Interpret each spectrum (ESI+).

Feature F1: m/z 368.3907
main peaks: 368.3882 [C24H50NO+ precursor]
other peaks: 366.1403 349.1959 327.2278 326.1235 314.3379 [C20H44NO+ (C4H6 lost)] 313.3323 312.3249 [C20H42NO+ (C4H8 lost)] 311.8849 302.1803 286.9813 257.2685 256.2620 [C16H34NO+] 254.2509 252.8755 245.2312 237.8361 233.8294 200.1951 186.1800 161.1055 158.1507 144.1344 132.1661 131.1587 130.1589 [C8H20N+] 129.1451 128.1445 [C8H18N+]
-> Best ion formula, uncertain: C24H50NO+. Eluted at 855 s.

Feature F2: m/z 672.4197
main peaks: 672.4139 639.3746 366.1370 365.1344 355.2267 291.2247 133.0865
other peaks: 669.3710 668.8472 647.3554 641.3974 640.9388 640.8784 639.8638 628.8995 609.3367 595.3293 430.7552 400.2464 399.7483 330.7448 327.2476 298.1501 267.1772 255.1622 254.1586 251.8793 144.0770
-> Candidate ion formulas, none certain: C35H64NO7P2+ 0.17. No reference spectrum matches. Eluted at 584 s.

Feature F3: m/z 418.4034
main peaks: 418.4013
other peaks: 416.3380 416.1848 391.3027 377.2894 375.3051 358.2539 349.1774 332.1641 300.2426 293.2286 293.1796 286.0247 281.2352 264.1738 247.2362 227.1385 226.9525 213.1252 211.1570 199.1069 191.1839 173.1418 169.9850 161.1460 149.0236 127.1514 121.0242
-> Best ion formula, uncertain: C26H53NNaO+. Another ion of the same compound would help confirm this. Eluted at 810 s.

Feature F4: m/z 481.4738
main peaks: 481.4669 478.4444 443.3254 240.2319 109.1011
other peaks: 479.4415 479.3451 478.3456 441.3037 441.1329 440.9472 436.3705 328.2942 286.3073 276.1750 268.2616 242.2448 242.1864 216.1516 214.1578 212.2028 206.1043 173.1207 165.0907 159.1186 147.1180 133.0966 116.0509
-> Candidate ion formulas, none certain: C30H61N2O2+ 0.38. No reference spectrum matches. Eluted at 844 s.

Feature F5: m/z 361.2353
main peaks: 172.1143 [C9H18NS+] 156.1374 [C9H18NO+] 116.0530 [C5H10NS+]
other peaks: 174.1150 173.1192 157.1395
-> Best ion formula, uncertain: C18H37N2OS2+. Eluted at 730 s.
Ranked candidates for C18H36N2OS2 [M+H]+: CCCCN(CCCC)C(=S)OC(=S)N(CCCC)CCCC (in silico): 0.14; something else: 0.86

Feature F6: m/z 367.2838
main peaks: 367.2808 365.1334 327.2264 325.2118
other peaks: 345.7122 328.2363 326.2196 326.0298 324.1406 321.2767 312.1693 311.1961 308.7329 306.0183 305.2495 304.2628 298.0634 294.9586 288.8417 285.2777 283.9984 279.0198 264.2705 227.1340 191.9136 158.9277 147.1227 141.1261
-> Losses from the precursor: CH2O2 to 321.2767. No formula scored well. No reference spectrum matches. Eluted at 614 s.

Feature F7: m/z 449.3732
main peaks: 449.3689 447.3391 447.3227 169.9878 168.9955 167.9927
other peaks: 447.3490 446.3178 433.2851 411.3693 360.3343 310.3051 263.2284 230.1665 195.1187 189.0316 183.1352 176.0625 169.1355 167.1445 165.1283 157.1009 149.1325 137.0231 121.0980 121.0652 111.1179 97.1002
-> By mass alone: 167.1445 C11H19O+, 111.1179 C8H15+, 97.1002 C7H13+. No formula scored well. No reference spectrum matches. Eluted at 784 s.

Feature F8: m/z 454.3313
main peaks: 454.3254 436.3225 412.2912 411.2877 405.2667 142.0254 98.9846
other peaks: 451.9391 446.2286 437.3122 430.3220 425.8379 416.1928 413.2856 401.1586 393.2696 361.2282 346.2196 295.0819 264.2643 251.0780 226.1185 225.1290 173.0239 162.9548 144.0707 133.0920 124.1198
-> Candidate ion formulas, none certain: C22H49NO6P+ 0.50. If right, neutral C22H48NO6P, [M+H]+. Assuming C22H49NO6P+: fragments: 436.3225 C22H47NO5P+, 411.2877 C20H44O6P+, 226.1185 C8H21NO4P+, 142.0254 C2H9NO4P+, 98.9846 H4O4P+. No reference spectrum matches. Eluted at 577 s.

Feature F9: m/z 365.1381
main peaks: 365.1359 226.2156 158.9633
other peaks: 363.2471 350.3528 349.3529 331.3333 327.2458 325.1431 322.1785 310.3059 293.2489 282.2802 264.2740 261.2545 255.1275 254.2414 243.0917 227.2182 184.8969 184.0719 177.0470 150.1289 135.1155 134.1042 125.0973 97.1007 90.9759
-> By mass alone: 150.1289 C10H16N+, 97.1007 C7H13+. No formula scored well. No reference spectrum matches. Eluted at 833 s.

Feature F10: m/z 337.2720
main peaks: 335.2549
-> Candidate ion formulas, none certain: C21H37O3+ 0.11. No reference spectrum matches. Eluted at 730 s.

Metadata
Sample origin: Streptococcus infantis
MS platform: maXis
Material: biofilm extract
Data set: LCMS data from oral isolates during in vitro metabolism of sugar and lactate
Tags: oral bacteria
